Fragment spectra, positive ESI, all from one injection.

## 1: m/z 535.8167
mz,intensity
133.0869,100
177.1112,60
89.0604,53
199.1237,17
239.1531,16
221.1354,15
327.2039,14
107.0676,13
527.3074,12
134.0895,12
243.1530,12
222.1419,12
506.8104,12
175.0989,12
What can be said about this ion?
No confident formula. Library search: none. Observed at 211 s.

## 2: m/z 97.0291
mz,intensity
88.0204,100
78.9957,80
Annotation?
Best ion formula, uncertain: C5H5O2+. A better scan would help confirm this. Observed at 233 s.

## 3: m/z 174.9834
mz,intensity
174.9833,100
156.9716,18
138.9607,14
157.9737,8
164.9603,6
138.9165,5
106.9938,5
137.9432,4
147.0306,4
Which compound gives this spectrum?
Reads as inorganic or metal-containing ion. (p = 0.80). Observed at 229 s.

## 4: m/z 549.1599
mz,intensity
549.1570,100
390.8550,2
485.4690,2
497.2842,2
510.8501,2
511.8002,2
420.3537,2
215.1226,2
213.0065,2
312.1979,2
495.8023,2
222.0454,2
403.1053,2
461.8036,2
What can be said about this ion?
Best ion formula, uncertain: C24H30NaO13+. This ion alone may not settle the call. Observed at 197 s.

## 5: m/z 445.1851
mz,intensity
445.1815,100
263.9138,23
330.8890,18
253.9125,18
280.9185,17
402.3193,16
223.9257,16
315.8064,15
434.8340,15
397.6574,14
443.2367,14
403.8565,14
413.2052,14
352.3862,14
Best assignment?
Best ion formula, uncertain: C22H30NaO8+. This ion alone may not settle the call. Much of the strong signal is not assigned to this ion. Observed at 189 s.

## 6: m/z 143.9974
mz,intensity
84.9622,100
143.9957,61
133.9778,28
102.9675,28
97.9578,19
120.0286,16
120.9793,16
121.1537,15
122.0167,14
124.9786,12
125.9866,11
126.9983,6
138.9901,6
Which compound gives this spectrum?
Reads as inorganic or metal-containing ion. (p = 0.80). Observed at 203 s.

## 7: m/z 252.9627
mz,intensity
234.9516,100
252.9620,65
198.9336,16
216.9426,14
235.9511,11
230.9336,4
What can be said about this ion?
Reads as inorganic or metal-containing ion. (p = 0.80). Observed at 191 s.

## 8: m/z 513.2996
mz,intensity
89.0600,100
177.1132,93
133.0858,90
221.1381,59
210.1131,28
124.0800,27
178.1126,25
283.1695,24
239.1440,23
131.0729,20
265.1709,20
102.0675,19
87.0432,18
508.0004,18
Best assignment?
No confident formula. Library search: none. Observed at 229 s.

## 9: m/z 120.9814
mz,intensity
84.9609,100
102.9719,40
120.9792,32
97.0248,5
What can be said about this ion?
Reads as inorganic or metal-containing ion. A better scan would help confirm this. (p = 0.76). Observed at 203 s.

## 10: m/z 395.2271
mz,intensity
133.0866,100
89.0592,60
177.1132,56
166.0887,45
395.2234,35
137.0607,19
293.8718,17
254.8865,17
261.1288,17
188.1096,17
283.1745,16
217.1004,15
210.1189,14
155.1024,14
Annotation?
No confident formula. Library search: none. Observed at 193 s.

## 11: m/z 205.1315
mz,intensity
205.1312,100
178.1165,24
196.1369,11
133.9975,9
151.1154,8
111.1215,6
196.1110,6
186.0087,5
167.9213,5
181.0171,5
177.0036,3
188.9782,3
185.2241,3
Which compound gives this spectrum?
Ion formula C10H18N2NaO+; adduct and structure open. A better scan would help confirm this. Observed at 196 s.

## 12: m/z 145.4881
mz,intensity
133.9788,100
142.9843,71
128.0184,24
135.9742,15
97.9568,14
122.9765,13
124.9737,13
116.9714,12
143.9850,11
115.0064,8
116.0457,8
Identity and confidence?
Reads as inorganic or metal-containing ion. (p = 0.80). Observed at 250 s.

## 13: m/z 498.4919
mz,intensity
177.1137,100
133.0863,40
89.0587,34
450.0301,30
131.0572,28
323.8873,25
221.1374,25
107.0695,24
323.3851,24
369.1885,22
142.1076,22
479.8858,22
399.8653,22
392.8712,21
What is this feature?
No confident formula. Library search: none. Observed at 241 s.

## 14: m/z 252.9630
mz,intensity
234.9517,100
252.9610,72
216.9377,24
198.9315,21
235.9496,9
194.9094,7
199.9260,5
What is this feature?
Reads as inorganic or metal-containing ion. (p = 0.80). Observed at 227 s.

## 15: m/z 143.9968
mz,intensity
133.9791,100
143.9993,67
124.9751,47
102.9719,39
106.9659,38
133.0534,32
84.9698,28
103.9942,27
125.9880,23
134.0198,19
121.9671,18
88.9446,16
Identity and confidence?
Reads as inorganic or metal-containing ion. A better scan would help confirm this. (p = 0.78). Observed at 242 s.

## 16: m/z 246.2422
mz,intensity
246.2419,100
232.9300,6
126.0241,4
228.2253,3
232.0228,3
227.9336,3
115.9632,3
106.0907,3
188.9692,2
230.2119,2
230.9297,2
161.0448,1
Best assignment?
Best ion formula, uncertain: C14H32NO2+. A better scan would help confirm this. Observed at 241 s.

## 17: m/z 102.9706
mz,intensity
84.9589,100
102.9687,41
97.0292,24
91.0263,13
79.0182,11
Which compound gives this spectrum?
Reads as inorganic or metal-containing ion. A better scan would help confirm this. (p = 0.75). Observed at 188 s.

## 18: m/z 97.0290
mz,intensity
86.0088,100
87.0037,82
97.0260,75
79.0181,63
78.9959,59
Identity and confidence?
Best ion formula, uncertain: C5H5O2+. A better scan would help confirm this. Observed at 235 s.

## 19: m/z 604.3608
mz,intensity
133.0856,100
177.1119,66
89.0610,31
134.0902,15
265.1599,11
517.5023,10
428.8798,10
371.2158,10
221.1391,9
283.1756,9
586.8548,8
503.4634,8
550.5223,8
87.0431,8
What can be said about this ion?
No confident formula. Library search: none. Observed at 218 s.

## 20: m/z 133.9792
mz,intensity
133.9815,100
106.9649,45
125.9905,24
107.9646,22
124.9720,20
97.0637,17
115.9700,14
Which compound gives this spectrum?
Reads as inorganic or metal-containing ion. A better scan would help confirm this. (p = 0.68). Observed at 233 s.

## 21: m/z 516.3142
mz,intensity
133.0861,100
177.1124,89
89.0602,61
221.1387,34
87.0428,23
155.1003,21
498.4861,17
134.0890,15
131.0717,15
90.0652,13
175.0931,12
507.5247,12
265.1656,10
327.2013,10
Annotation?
No confident formula. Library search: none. Observed at 209 s.

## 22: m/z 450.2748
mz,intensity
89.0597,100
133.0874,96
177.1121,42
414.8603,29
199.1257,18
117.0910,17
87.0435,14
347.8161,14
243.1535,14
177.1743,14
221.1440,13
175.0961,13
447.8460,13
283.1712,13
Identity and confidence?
No confident formula. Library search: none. Observed at 202 s.

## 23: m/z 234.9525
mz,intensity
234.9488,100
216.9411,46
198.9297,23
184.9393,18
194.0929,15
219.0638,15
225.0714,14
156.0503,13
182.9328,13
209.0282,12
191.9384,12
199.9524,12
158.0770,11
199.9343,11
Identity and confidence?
Neutral losses: H2O to 216.9411, 2 H2O to 198.9297. No confident formula. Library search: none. Observed at 192 s.

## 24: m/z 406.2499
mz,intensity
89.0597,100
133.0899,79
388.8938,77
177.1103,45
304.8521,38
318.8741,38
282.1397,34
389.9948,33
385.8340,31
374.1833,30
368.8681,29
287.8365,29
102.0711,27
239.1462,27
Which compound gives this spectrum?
No confident formula. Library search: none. Observed at 197 s.

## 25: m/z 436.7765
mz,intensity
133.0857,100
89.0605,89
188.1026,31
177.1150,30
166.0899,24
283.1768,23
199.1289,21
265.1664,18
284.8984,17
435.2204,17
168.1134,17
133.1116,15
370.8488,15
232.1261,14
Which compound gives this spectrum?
No confident formula. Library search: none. Observed at 200 s.

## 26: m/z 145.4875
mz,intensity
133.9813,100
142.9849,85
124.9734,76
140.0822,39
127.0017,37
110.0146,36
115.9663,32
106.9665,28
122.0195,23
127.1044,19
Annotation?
Reads as inorganic or metal-containing ion. (p = 0.80). Observed at 222 s.

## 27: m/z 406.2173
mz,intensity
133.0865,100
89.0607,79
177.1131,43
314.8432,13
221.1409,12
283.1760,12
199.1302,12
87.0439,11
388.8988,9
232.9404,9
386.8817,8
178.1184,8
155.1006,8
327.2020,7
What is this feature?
No confident formula. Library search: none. Observed at 195 s.

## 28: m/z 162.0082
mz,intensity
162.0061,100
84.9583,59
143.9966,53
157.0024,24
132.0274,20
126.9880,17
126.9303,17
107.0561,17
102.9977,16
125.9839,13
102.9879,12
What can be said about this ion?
Reads as inorganic or metal-containing ion. A better scan would help confirm this. (p = 0.75). Observed at 238 s.

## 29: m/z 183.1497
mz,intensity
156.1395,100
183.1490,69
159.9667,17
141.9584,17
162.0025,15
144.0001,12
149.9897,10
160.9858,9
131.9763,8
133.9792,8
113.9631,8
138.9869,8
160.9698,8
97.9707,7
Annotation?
Likely formula C10H18N2O ([M+H]+, ion C10H19N2O+). A better scan would help confirm this. (p = 0.86). Observed at 195 s.
Peaks:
- 156.1395 C9H18NO+ (loss of HCN)
- 183.1490 precursor

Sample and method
Organism: Homo sapiens
Mass spectrometer: maXis
Preparation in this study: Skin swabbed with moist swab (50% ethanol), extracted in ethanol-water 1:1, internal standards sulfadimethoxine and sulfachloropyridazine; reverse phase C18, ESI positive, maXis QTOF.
Run details: extract: ethanol-water 1:1; clinical group: healthy; method: C18 reverse phase, ESI positive, maXis; material: facial skin swab
Dataset: Shiseido skin samples
Keywords: skin, beauty products
